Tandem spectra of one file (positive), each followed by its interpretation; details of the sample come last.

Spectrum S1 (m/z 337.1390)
> mz[337.1388] = 100 precursor
> mz[305.1120] = 6 C15H17N2O5+
> mz[319.1277] = 4 C16H19N2O5+
> mz[293.1490] = 1 C15H21N2O4+
> mz[275.1380] = 1 C15H19N2O3+
> mz[261.1220] = 1 C14H17N2O3+
> mz[247.1425] = 1 C14H19N2O2+
Annotation?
Best ion formula, uncertain: C16H21N2O6+. This scan alone may not settle the call. Confidence 0.80. RT 157 s.

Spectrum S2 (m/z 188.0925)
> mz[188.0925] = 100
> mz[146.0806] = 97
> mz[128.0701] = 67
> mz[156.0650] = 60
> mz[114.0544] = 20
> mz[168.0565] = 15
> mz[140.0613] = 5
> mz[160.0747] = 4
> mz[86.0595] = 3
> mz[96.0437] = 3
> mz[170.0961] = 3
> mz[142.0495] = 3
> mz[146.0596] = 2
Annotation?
Precursor loses CH4O to 156.0650, C2H2O to 146.0806, C2H4O2 to 128.0701. Fragments with one fitting formula: 156.0650 C7H10NO3+, 146.0806 C6H12NO3+, 128.0701 C6H10NO2+, 114.0544 C5H8NO2+. No formula scored well. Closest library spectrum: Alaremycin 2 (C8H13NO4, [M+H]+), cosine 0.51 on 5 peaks; too weak to name it. RT 164 s.

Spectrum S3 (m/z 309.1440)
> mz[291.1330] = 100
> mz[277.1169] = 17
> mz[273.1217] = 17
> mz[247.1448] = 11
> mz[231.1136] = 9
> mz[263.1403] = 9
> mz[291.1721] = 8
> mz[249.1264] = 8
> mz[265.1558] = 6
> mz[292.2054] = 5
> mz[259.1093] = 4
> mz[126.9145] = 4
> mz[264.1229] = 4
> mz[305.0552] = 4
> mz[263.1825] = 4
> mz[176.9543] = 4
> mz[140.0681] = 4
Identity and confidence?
Precursor loses H2O to 291.1330, CH4O to 277.1169, 2 H2O to 273.1217. Ranked ion formulas (unconfirmed): C15H21N2O5+ (score 0.88, explains 39%). Top candidate: [M+H]+ of C15H20N2O5. If C15H21N2O5+: assigned ions: 291.1330 C15H19N2O4+, 277.1169 C14H17N2O4+, 273.1217 C15H17N2O3+. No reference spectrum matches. RT 168 s.

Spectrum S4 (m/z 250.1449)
> mz[250.1432] = 100 precursor
> mz[127.0749] = 4 C7H11O2+
> mz[95.0487] = 1 C6H7O+
> mz[124.0753] = 1 C7H10NO+
> mz[218.1169] = 1 C13H16NO2+
> mz[232.1329] = 1 C14H18NO2+
Identity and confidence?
Best ion formula, uncertain: C14H20NO3+. Confidence 0.63. RT 169 s.

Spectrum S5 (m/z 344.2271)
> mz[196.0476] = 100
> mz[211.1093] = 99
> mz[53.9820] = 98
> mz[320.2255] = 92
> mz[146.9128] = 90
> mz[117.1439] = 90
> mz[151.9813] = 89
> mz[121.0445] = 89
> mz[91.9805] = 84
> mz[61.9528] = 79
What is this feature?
Ion formula C14H34NO8+; adduct and structure open. This scan alone may not settle the call. RT 181 s.

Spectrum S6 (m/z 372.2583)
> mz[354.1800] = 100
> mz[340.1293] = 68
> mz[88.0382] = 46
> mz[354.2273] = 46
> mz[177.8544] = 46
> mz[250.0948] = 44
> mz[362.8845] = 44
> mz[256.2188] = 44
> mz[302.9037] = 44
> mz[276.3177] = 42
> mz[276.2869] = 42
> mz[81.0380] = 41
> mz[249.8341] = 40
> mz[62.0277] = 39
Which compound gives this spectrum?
Best ion formula, uncertain: C16H38NO8+. This scan alone may not settle the call. RT 182 s.

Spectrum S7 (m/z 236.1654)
> mz[236.1637] = 100 precursor
> mz[101.0591] = 22 C5H9O2+
> mz[91.0537] = 16 C7H7+
> mz[144.1014] = 13 C7H14NO2+
> mz[218.1177] = 2
> mz[204.1019] = 1
> mz[102.0625] = 1
> mz[204.1208] = 1
> mz[92.0570] = 1
> mz[136.1117] = 1
> mz[176.0696] = 1
> mz[219.1499] = 1
> mz[145.1048] = 1
What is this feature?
Ion formula C14H22NO2+; adduct and structure open. Confidence 0.99. RT 188 s.
Ranked candidates: benzyl-(4-methoxy-4-oxobutyl)-dimethylazanium, COC(=O)CCC[N+](C)(C)Cc1ccccc1 as [M]+, p=0.24; 5-(1-phenylpropan-2-ylamino)pentanoic acid, CC(Cc1ccccc1)NCCCCC(=O)O as [M+H]+, p=0.05; something else, p=0.71

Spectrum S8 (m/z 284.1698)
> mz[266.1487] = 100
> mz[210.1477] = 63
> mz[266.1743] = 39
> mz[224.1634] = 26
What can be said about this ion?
Best ion formula, uncertain: C11H26NO7+. This ion alone may not settle the call. RT 189 s.

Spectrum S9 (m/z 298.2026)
> mz[298.2002] = 100 precursor
> mz[280.1898] = 25 C16H26NO3+
> mz[281.1930] = 4
> mz[266.1743] = 1
> mz[152.1064] = 1
> mz[112.0751] = 1
> mz[280.1180] = 1
> mz[248.0913] = 1
Best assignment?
Ion C16H28NO4+, likely [M+H]+ of C16H27NO4; structure open. Confidence 0.72. RT 192 s.
Ranked candidates for C16H27NO4 [M+H]+: Valperinol, COC1OC2OC3(CN4CCCCC4)C(O)CC(C2C)C13, p=0.28; something else, p=0.72

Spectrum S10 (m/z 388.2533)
> mz[133.0853] = 100 C6H13O3+ (*CCOCCOCCO)
> mz[388.2491] = 95 precursor
> mz[89.0591] = 95 C4H9O2+ (*CCOCCO)
> mz[177.1117] = 35 C8H17O4+ (*CCOCCOCCOCCO)
> mz[370.1794] = 21
> mz[107.0696] = 15 C4H11O3+ (*OCCOCCO)
> mz[324.1000] = 10
> mz[63.8853] = 10
> mz[108.0071] = 9
> mz[73.0638] = 9 C4H9O+
> mz[210.2372] = 8
> mz[345.3189] = 8
> mz[228.9213] = 8
> mz[69.8844] = 8
What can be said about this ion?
[M+NH4]+ of C16H34O9, probably Octaethylene glycol, OCCOCCOCCOCCOCCOCCOCCOCCO. Confidence 0.82. RT 199 s.
Ranked candidates for C16H34O9 [M+NH4]+: Octaethylene glycol, OCCOCCOCCOCCOCCOCCOCCOCCO, p=0.82; something else, p=0.18

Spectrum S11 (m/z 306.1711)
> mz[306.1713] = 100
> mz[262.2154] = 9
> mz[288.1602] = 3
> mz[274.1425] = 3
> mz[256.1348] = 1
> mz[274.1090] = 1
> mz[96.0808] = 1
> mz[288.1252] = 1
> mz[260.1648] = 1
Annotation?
Precursor loses H2O to 288.1602. Fragments with one fitting formula: 96.0808 C6H10N+. No formula scored well. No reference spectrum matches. RT 202 s.

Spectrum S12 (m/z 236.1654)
> mz[236.1637] = 100 precursor
> mz[218.1534] = 6 C14H20NO+
> mz[204.1014] = 1
> mz[218.1173] = 1
> mz[219.1567] = 1
> mz[114.0908] = 1 C6H12NO+
> mz[219.1142] = 1
> mz[105.0693] = 1 C8H9+
Annotation?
Ion C14H22NO2+, likely [M+H]+ of C14H21NO2; structure open. Confidence 0.89. RT 206 s.
Ranked candidates for C14H21NO2 [M+H]+: N,O-Didesmethyltramadol, CNCC1CCCCC1(O)c1cccc(O)c1, p=0.10; 6-(2-phenylethylamino)hexanoic acid, O=C(O)CCCCCNCCc1ccccc1, p=0.07; something else, p=0.83

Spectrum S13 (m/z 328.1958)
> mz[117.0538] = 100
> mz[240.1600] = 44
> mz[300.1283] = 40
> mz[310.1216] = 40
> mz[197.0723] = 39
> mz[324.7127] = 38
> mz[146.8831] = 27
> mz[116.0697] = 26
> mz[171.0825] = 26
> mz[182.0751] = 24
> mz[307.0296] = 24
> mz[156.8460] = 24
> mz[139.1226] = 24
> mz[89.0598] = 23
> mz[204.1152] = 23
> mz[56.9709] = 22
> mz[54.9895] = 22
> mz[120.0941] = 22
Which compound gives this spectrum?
Fragments with one fitting formula: 139.1226 C8H15N2+, 117.0538 C5H9O3+, 116.0697 C5H10NO2+, 89.0598 C4H9O2+. No formula scored well. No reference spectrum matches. RT 209 s.

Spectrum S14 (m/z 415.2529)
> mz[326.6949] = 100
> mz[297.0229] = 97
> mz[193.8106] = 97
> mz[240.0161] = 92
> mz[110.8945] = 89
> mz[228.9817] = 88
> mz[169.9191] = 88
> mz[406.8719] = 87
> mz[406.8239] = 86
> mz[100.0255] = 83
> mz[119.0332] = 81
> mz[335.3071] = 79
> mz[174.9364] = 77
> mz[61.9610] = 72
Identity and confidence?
Best ion formula, uncertain: C18H39O10+. This scan alone may not settle the call. RT 213 s.

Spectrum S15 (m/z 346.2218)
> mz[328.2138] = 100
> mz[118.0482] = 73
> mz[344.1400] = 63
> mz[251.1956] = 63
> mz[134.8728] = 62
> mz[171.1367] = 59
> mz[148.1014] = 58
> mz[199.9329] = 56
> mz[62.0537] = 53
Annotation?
Ion formula C17H32NO6+; adduct and structure open. This scan alone may not settle the call. RT 221 s.

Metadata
Mass spectrometer: LTQ Orbitrap Elite
Study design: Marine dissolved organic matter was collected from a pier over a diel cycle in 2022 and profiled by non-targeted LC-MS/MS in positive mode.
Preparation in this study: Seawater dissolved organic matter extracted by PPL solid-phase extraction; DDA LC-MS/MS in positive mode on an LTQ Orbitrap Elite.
Sample metadata: method: positive mode DDA LC-MS/MS, LTQ Orbitrap Elite; run type: standard
Dataset: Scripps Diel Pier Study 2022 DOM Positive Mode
